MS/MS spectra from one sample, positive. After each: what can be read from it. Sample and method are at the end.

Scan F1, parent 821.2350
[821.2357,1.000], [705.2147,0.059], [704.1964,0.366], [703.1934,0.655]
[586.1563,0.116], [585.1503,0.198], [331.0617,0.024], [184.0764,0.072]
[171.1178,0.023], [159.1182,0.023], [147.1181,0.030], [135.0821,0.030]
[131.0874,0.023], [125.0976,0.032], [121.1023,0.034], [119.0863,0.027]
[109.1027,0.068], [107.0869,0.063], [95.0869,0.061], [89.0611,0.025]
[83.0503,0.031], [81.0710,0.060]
Best ion formula, uncertain: C50H38NaO10+. RT = 5.3 min.
Annotated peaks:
  81.0710 C6H9+
  83.0503 C5H7O+
  119.0863 C9H11+
  121.1023 C9H13+
  147.1181 C11H15+
  821.2357 precursor
Possible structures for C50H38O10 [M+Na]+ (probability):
  O=C(Cc1ccccc1)Oc1c(OC(=O)Cc2ccccc2)c(-c2ccc(O)cc2)c(OC(=O)Cc2ccccc2)c(OC(=O)Cc2ccccc2)c1-c1ccc(O)cc1: 0.42
  none of these: 0.58

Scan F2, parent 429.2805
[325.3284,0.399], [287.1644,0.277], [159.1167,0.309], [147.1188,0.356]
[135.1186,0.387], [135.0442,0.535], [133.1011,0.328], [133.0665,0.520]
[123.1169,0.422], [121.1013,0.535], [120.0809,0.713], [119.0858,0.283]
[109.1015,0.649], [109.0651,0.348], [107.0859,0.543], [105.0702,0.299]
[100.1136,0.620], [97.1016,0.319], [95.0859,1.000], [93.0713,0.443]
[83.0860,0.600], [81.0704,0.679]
Fragments with one fitting formula: 159.1167 C12H15+, 133.1011 C10H13+, 123.1169 C9H15+, 121.1013 C9H13+, 120.0809 C8H10N+, 119.0858 C9H11+, 109.1015 C8H13+, 107.0859 C8H11+, 105.0702 C8H9+, 97.1016 C7H13+, 95.0859 C7H11+, 83.0860 C6H11+, 81.0704 C6H9+. No confident formula. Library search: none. RT = 5.4 min

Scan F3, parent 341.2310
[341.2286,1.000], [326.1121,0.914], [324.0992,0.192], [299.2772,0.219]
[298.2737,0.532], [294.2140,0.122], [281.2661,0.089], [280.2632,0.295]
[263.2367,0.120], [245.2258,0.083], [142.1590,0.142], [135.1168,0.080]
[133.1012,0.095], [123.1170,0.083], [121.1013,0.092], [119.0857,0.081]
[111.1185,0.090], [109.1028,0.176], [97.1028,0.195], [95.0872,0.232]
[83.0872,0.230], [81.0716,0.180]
Composition C17H34NaO5+; not identified further. Another ion of the same compound would help confirm this. RT = 5.5 min

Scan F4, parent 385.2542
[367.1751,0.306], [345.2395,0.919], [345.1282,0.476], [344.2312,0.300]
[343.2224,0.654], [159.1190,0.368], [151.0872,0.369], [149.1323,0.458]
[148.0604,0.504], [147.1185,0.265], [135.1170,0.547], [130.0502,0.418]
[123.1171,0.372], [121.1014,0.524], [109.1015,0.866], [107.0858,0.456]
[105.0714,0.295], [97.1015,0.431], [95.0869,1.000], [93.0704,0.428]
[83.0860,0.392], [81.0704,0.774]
Fragments with one fitting formula: 149.1323 C11H17+, 135.1170 C10H15+, 130.0502 C5H8NO3+, 123.1171 C9H15+, 121.1014 C9H13+, 109.1015 C8H13+, 107.0858 C8H11+, 97.1015 C7H13+, 93.0704 C7H9+, 83.0860 C6H11+, 81.0704 C6H9+. No confident formula. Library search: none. RT = 5.5 min

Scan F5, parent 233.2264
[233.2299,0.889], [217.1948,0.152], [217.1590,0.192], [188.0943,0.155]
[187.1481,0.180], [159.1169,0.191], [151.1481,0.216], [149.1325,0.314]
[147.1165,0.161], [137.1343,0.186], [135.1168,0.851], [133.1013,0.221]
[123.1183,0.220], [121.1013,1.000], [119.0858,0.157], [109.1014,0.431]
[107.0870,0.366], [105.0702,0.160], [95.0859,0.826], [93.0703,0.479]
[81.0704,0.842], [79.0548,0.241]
Candidate ion formulas, none certain: C17H29+ (72% of fragment height). Assuming C17H29+: main product ions: 217.1948 C16H25+, 151.1481 C11H19+, 149.1325 C11H17+, 147.1165 C11H15+, 135.1168 C10H15+, 133.1013 C10H13+, 121.1013 C9H13+, 119.0858 C9H11+, 109.1014 C8H13+, 105.0702 C8H9+, 95.0859 C7H11+, 93.0703 C7H9+, 81.0704 C6H9+, 79.0548 C6H7+. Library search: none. RT = 5.4 min

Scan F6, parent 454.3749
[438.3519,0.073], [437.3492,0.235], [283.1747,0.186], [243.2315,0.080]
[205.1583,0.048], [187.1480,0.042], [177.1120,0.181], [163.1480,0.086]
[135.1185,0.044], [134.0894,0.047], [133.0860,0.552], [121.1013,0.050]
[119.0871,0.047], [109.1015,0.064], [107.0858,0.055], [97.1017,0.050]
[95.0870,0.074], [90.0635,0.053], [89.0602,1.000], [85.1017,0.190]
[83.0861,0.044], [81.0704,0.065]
[M+NH4]+ of C23H48O7; a weak lead is CCCCCCCCCCCOCCOCCOCCOCCOCCOCCO or something close to it. RT = 5.4 min.
Annotated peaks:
  81.0704 C6H9+
  83.0861 C6H11+
  85.1017 C6H13+
  89.0602 C4H9O2+
  97.1017 C7H13+
  107.0858 C8H11+
  109.1015 C8H13+
  121.1013 C9H13+
  133.0860 C6H13O3+
  163.1480 C12H19+
  177.1120 C8H17O4+
  187.1480 C14H19+
  205.1583 C14H21O+
  243.2315 C15H31O2+
  283.1747 C12H27O7+
  437.3492 C23H49O7+ (NH3 lost)
Possible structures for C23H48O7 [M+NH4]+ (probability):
  CCCCCCCCCCCOCCOCCOCCOCCOCCOCCO: 0.63
  none of these: 0.37

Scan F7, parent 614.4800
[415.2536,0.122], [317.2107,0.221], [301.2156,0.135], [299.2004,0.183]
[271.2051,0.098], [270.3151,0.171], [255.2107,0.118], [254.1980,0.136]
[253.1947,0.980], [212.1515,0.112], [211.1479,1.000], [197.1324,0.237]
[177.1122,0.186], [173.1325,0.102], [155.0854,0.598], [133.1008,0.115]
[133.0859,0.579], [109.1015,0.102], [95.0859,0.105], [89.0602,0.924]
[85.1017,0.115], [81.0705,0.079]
Fragments with one fitting formula: 173.1325 C13H17+, 155.0854 C12H11+, 133.1008 C10H13+, 109.1015 C8H13+, 95.0859 C7H11+, 89.0602 C4H9O2+, 85.1017 C6H13+, 81.0705 C6H9+. No confident formula. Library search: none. RT = 5.6 min

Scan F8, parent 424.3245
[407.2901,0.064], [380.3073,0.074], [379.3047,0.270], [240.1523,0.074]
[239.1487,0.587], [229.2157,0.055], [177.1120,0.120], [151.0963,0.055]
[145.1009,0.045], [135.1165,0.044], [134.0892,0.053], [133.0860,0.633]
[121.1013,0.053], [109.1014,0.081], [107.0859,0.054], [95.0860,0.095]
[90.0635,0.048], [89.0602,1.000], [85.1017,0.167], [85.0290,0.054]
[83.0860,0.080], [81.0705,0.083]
Mass differences fit CH3NO to 379.3047. Fragments with one fitting formula: 121.1013 C9H13+, 109.1014 C8H13+, 107.0859 C8H11+, 95.0860 C7H11+, 89.0602 C4H9O2+, 85.1017 C6H13+, 85.0290 C4H5O2+, 83.0860 C6H11+, 81.0705 C6H9+. Candidate ion formulas, none certain: C21H46NO7+ (87% of fragment height). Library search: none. RT = 5.5 min

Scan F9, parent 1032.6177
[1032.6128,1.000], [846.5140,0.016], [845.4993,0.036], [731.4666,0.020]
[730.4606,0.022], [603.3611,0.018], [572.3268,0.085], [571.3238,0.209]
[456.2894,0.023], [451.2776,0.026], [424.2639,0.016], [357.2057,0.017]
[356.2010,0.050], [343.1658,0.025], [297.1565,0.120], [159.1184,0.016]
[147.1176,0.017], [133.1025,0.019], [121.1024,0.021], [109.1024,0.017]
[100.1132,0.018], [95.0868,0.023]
Fragments with one fitting formula: 147.1176 C11H15+, 133.1025 C10H13+, 121.1024 C9H13+, 109.1024 C8H13+, 100.1132 C6H14N+. No confident formula. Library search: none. RT = 5.4 min

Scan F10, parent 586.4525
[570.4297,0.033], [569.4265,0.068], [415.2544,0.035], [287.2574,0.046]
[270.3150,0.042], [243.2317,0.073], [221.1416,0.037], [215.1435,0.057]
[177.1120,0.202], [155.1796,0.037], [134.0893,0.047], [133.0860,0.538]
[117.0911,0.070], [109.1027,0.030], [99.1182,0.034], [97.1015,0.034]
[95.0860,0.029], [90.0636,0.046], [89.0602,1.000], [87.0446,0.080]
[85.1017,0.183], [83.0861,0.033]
[M+NH4]+ of C29H60O10; a weak lead is CCCCCCCCCCCOCCOCCOCCOCCOCCOCCOCCOCCOCCO or something close to it. RT = 5.3 min.
Annotated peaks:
  85.1017 C6H13+
  87.0446 C4H7O2+
  89.0602 C4H9O2+
  117.0911 C6H13O2+
  133.0860 C6H13O3+
  177.1120 C8H17O4+
  215.1435 C15H19O+
  243.2317 C15H31O2+
  270.3150 C18H40N+
  287.2574 C17H35O3+
  569.4265 C29H61O10+ (NH3 lost)
Possible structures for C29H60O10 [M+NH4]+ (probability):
  CCCCCCCCCCCOCCOCCOCCOCCOCCOCCOCCOCCOCCO: 0.59
  none of these: 0.41

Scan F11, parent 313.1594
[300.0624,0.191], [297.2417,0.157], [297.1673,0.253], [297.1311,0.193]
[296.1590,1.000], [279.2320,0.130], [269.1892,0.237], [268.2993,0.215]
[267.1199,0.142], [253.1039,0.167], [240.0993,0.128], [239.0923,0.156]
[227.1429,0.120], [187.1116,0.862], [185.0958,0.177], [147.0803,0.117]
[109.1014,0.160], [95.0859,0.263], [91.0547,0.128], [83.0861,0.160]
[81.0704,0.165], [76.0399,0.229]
Fragments with one fitting formula: 109.1014 C8H13+, 95.0859 C7H11+, 91.0547 C7H7+, 83.0861 C6H11+, 81.0704 C6H9+, 76.0399 C2H6NO2+. No confident formula. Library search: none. RT = 5.5 min

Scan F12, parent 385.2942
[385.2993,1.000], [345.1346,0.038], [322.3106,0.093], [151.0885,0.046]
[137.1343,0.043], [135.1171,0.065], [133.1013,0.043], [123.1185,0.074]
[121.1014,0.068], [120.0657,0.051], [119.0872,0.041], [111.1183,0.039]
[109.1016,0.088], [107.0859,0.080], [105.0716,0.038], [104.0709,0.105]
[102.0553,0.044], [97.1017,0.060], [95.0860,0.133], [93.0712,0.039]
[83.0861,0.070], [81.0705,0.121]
Fragments with one fitting formula: 135.1171 C10H15+, 133.1013 C10H13+, 121.1014 C9H13+, 120.0657 C4H10NO3+, 109.1016 C8H13+, 107.0859 C8H11+, 104.0709 C4H10NO2+, 102.0553 C4H8NO2+, 97.1017 C7H13+, 95.0860 C7H11+, 83.0861 C6H11+, 81.0705 C6H9+. No confident formula. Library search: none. RT = 5.5 min

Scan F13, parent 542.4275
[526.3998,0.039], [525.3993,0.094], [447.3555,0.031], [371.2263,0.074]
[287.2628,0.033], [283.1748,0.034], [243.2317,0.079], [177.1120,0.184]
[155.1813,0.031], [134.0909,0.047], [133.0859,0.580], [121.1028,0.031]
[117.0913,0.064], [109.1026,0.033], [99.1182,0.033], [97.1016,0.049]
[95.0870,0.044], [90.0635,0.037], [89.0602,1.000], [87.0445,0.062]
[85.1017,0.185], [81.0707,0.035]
[M+NH4]+ of C27H56O9; a weak lead is CCCCCCCCCCCOCCOCCOCCOCCOCCOCCOCCOCCO or something close to it. RT = 5.3 min.
Annotated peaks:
  85.1017 C6H13+
  87.0445 C4H7O2+
  89.0602 C4H9O2+
  97.1016 C7H13+
  117.0913 C6H13O2+
  133.0859 C6H13O3+
  177.1120 C8H17O4+
  243.2317 C15H31O2+
  371.2263 C16H35O9+
  525.3993 C27H57O9+ (NH3 lost)
Possible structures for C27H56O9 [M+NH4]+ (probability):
  CCCCCCCCCCCOCCOCCOCCOCCOCCOCCOCCOCCO: 0.52
  none of these: 0.48

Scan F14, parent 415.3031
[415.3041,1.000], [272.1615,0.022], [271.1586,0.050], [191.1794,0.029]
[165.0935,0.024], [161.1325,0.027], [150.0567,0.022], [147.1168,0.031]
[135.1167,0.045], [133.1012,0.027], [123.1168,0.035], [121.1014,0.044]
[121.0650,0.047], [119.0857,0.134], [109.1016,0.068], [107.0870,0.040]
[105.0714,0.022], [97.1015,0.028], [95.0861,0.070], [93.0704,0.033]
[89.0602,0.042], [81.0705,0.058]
Fragments with one fitting formula: 161.1325 C12H17+, 147.1168 C11H15+, 135.1167 C10H15+, 133.1012 C10H13+, 123.1168 C9H15+, 121.1014 C9H13+, 119.0857 C9H11+, 109.1016 C8H13+, 97.1015 C7H13+, 95.0861 C7H11+, 93.0704 C7H9+, 89.0602 C4H9O2+, 81.0705 C6H9+. Candidate ion formulas, none certain: C23H43O6+ (82% of fragment height). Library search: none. RT = 5.4 min

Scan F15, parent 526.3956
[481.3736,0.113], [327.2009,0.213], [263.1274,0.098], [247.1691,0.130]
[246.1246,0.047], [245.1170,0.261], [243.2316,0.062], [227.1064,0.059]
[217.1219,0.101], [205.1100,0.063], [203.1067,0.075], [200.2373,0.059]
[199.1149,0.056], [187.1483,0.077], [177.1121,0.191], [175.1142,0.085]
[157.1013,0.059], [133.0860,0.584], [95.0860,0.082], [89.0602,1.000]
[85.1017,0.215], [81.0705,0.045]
C26H56NO9+; most likely C26H52O9 as [M+NH4]+. No structure assigned. Class: Carboxylic acids and derivatives. RT = 5.5 min.
Annotated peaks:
  81.0705 C6H9+
  85.1017 C6H13+
  89.0602 C4H9O2+
  95.0860 C7H11+
  133.0860 C6H13O3+
  157.1013 C12H13+
  177.1121 C8H17O4+
  187.1483 C14H19+
  200.2373 C13H30N+
  203.1067 C13H15O2+
  217.1219 C14H17O2+
  227.1064 C15H15O2+
  243.2316 C15H31O2+
  245.1170 C15H17O3+
  247.1691 C16H23O2+
  263.1274 C15H19O4+
  327.2009 C14H31O8+
  481.3736 C25H53O8+ (CH3NO lost)
Possible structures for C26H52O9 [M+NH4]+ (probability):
  CCCCCCCCCCCOCCOCCOCCOCCOCCOCCOCCOC=O (in silico): 0.14
  none of these: 0.86

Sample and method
Study organism: Homo sapiens
Acquired on: Q Exactive
Preparation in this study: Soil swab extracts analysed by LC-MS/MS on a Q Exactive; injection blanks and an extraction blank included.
This injection: setting: pine forest; treatment: corpse decomposition; health: post rupture; material: soil beneath corpse left hip; time: 10 days since placement
Study: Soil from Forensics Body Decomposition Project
